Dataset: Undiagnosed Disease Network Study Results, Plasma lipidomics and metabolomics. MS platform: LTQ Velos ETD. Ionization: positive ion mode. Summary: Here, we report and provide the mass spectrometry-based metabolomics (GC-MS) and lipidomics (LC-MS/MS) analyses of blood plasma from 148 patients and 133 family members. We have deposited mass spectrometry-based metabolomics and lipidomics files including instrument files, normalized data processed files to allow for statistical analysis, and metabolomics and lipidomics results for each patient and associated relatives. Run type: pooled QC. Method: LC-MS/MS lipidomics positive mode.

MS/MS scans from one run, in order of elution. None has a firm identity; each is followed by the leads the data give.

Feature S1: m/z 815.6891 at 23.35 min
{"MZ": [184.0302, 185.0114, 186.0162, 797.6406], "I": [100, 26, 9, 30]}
A weak lead: SM 42:2;O2, C47H93N2O6P, [M+H]+. What was isolated is the M+2 isotope of that ion.

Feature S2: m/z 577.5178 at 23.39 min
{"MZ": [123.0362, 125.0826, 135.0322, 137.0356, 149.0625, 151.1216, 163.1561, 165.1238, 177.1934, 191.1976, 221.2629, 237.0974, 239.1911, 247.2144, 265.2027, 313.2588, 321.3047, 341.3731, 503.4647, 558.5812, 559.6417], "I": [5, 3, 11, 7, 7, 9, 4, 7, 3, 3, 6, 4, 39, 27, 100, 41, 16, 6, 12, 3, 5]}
Ion formula C37H69O4+; adduct and structure open. This scan alone may not settle the call. Some main peaks are unassigned, so the spectrum may be mixed.

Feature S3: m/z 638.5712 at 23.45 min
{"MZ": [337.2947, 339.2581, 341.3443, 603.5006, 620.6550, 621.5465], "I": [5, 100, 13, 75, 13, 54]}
Ion formula C39H76NO5+; adduct and structure open. This scan alone may not settle the call.

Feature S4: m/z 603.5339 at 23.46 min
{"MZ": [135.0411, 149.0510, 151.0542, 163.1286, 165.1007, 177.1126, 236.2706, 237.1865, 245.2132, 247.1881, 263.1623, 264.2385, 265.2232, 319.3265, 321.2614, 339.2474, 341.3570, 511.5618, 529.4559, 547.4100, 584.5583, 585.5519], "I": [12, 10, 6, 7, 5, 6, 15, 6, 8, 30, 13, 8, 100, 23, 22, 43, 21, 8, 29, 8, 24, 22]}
Ion formula C39H71O4+; adduct and structure open. This scan alone may not settle the call. Some main peaks are unassigned, so the spectrum may be mixed.

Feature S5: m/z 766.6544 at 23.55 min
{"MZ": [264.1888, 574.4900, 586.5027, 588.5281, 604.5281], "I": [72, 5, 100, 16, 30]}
C46H88NO7+; most likely C46H89NO8 as [M+H-H2O]+. No structure assigned. This scan alone may not settle the call.
Assigned peaks: 586.5027 = C34H68NO6+ loss of C12H20O

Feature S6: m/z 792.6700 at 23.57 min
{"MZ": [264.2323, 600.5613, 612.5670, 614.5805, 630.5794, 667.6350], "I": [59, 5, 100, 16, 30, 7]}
A weak lead: HexCer 42:2;O2, C48H91NO8, [M+H-H2O]+. This scan alone may not settle the call.
Assigned peaks: 614.5805 = C45H74+• | 264.2323 = C17H30NO+

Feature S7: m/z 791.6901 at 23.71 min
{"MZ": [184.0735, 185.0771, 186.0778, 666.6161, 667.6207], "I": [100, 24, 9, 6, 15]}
A weak lead: SM 40:0;O2, C45H93N2O6P, [M+H]+. What was isolated is the M+2 isotope of that ion.

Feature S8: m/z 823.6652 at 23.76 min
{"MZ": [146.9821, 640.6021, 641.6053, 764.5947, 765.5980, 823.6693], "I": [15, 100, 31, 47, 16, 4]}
C46H93N2NaO6P+; most likely C46H93N2O6P as [M+Na]+. No structure assigned. Likely class: Sphingolipids.
Assigned peaks: 823.6693 = C46H93N2NaO6P+ precursor | 764.5947 = C43H84NNaO6P+ loss of C3H9N | 146.9821 = C2H5NaO4P+

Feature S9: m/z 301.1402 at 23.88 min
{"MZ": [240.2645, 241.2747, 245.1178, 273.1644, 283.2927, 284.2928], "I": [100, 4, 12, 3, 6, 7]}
Ion formula C16H22NaO4+; adduct and structure open. This ion alone may not settle the call. Some main peaks are unassigned, so the spectrum may be mixed.

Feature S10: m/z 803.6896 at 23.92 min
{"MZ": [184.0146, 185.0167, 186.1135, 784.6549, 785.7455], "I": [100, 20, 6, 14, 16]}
Tentative composition C46H94N2O6P+. What was isolated is the M+2 isotope of that ion.

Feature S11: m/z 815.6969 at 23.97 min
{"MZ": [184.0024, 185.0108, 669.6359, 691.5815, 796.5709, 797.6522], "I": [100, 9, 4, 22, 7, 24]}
Tentative composition C47H96N2O6P+. This scan alone may not settle the call.

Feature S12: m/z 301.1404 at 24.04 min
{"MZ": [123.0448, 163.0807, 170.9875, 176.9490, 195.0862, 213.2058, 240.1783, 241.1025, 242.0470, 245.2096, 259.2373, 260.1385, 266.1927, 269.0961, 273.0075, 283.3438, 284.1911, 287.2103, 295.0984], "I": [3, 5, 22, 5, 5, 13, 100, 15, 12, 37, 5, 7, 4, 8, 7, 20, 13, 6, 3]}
Ion formula C16H22NaO4+; adduct and structure open. This ion alone may not settle the call. Some main peaks are unassigned, so the spectrum may be mixed.

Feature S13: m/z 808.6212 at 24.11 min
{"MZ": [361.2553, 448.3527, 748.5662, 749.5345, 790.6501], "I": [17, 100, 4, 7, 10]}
Ion formula C47H87NO7P+; adduct and structure open. This scan alone may not settle the call.

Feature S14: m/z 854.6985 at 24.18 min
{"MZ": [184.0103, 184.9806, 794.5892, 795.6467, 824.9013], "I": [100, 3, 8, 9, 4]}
Tentative composition C50H97NO7P+. This scan alone may not settle the call. Some main peaks are unassigned, so the spectrum may be mixed.

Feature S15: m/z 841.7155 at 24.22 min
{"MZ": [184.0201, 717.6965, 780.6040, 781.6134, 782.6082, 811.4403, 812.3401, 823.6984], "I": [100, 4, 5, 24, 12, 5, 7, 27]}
Tentative composition C49H98N2O6P+. This scan alone may not settle the call.
